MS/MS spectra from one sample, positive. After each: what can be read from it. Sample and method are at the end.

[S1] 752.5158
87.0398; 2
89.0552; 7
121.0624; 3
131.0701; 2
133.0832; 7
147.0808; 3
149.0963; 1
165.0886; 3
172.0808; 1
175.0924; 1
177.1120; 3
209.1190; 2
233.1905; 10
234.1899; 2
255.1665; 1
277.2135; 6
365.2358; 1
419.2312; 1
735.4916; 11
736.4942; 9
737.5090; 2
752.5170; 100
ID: [M+NH4]+ of C38H70O13; a weak lead is CC(C)(C)CC(C)(C)c1ccc(OCCOCCOCCOCCOCCOCCOCCOCCOCCOCCOCCOCCO)cc1 or something close to it. tR 7.6 min.
Possible structures for C38H70O13 [M+NH4]+ (probability): 0.28 CC(C)(C)CC(C)(C)c1ccc(OCCOCCOCCOCCOCCOCCOCCOCCOCCOCCOCCOCCO)cc1 | 0.12 CCCCCCCCc1ccc(OCCOCCOCCOCCOCCOCCOCCOCCOCCOCCOCCOCCO)cc1 | 0.60 other
Assigned peaks: 752.5170: C38H74NO13+ (precursor) | 735.4916: C38H71O13+ (NH3 lost) | 277.2135: C18H29O2+ | 233.1905: C16H25O+ | 177.1120: C8H17O4+ | 149.0963: C10H13O+ | 147.0808: C10H11O+ | 131.0701: C6H11O3+

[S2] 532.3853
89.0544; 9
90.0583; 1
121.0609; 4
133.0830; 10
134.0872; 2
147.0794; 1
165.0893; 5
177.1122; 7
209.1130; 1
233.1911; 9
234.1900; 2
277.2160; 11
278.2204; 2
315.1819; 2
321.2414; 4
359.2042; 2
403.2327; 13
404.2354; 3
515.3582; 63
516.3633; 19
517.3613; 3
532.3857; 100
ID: [M+NH4]+ of C28H50O8, probably CC(C)(C)CC(C)(C)c1ccc(OCCOCCOCCOCCOCCOCCOCCO)cc1. Likely class: Benzene and substituted derivatives. tR 7.6 min.
Possible structures for C28H50O8 [M+NH4]+ (probability): 0.76 CC(C)(C)CC(C)(C)c1ccc(OCCOCCOCCOCCOCCOCCOCCO)cc1 | 0.04 CCCCCC(C)(C)c1ccc(OCCOCCOCCOCCOCCOCCOCCO)cc1 | 0.20 other
Assigned peaks: 532.3857: C28H54NO8+ (precursor) | 515.3582: C28H51O8+ (NH3 lost) | 403.2327: C20H35O8+ (*c1ccc(OCCOCCOCCOCCOCCOCCOCCO)cc1) | 277.2160: C18H29O2+ (*CCOCCOc1ccc(C(C)(C)CC(C)(C)C)cc1) | 233.1911: C16H25O+ (*CCOc1ccc(C(C)(C)CC(C)(C)C)cc1) | 165.0893: C10H13O2+

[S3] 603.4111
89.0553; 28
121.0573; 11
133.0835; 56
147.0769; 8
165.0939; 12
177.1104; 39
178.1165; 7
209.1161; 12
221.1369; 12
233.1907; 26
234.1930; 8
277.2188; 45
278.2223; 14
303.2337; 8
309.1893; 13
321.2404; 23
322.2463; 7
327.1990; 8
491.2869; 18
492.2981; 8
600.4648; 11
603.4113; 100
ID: The ion is C32H59O10+. This scan alone may not settle the call. tR 7.6 min.

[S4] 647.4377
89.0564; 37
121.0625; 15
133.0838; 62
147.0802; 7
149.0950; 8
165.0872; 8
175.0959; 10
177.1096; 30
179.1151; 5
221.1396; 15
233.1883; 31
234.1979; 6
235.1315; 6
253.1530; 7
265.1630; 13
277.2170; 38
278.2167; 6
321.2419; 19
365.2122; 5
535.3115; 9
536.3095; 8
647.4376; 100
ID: The ion is C34H63O11+. tR 7.6 min.

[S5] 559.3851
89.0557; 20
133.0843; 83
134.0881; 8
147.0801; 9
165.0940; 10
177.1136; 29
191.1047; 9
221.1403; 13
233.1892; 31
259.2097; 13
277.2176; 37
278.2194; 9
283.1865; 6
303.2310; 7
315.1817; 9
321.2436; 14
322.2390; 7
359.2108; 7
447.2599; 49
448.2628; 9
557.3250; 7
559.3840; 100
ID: [M+H]+ of C30H54O9; a weak lead is Anapoe-X-114, CC(C)(C)CC(C)(C)c1ccc(OCCOCCOCCOCCOCCOCCOCCOCCO)cc1 or something close to it. Likely class: Benzene and substituted derivatives. tR 7.7 min.
Possible structures for C30H54O9 [M+H]+ (probability): 0.41 Anapoe-X-114, CC(C)(C)CC(C)(C)c1ccc(OCCOCCOCCOCCOCCOCCOCCOCCO)cc1 | 0.59 other
Assigned peaks: 559.3840: C30H55O9+ (precursor) | 447.2599: C22H39O9+ | 321.2436: C20H33O3+ | 315.1817: C16H27O6+ | 303.2310: C20H31O2+ | 277.2176: C18H29O2+ | 233.1892: C16H25O+ | 191.1047: C12H15O2+ | 147.0801: C10H11O+ | 133.0843: C6H13O3+

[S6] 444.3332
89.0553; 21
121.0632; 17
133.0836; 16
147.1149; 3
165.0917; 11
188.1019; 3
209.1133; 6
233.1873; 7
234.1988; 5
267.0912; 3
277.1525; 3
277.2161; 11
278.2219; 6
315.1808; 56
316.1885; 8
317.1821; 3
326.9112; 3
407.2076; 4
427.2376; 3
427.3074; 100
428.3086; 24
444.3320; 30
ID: [M+NH4]+ of C24H42O6, probably CC(C)(C)CC(C)(C)c1ccc(OCCOCCOCCOCCOCCO)cc1. Likely class: Benzene and substituted derivatives. tR 7.7 min.
Possible structures for C24H42O6 [M+NH4]+ (probability): 0.73 CC(C)(C)CC(C)(C)c1ccc(OCCOCCOCCOCCOCCO)cc1 | 0.05 CCCCCC(C)(C)c1ccc(OCCOCCOCCOCCOCCO)cc1 | 0.22 other
Assigned peaks: 444.3320: C24H46NO6+ (precursor) | 427.3074: C24H43O6+ (NH3 lost) | 315.1808: C16H27O6+ (*c1ccc(OCCOCCOCCOCCOCCO)cc1) | 233.1873: C16H25O+ (*CCOc1ccc(C(C)(C)CC(C)(C)C)cc1) | 165.0917: C10H13O2+ | 121.0632: C8H9O+

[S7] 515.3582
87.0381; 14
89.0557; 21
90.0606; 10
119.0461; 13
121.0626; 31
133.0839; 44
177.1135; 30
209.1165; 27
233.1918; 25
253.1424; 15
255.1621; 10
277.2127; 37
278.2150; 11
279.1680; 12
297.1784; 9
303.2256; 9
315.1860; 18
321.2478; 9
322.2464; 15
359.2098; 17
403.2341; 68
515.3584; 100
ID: Best ion formula, uncertain: C28H51O8+. This scan alone may not settle the call. tR 7.8 min.

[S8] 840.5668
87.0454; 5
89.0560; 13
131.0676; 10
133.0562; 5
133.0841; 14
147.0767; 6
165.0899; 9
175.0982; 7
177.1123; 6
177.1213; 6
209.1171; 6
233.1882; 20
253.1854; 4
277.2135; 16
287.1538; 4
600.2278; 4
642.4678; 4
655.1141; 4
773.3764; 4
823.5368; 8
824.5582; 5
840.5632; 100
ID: The ion is C42H82NO15+. This scan alone may not settle the call. tR 7.8 min.
Assigned peaks: 840.5632: C42H82NO15+ (precursor) | 823.5368: C42H79O15+ (NH3 lost) | 277.2135: C18H29O2+ | 233.1882: C16H25O+ | 209.1171: C12H17O3+ | 177.1123: C8H17O4+ | 165.0899: C10H13O2+ | 133.0841: C6H13O3+

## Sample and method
Source: Citrus sinensis
Acquired on: maXis 4G
Study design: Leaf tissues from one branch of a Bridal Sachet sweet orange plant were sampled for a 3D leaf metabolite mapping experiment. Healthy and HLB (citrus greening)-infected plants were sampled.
Sample metadata: extract: ethanol (100%); material: leaf
Title: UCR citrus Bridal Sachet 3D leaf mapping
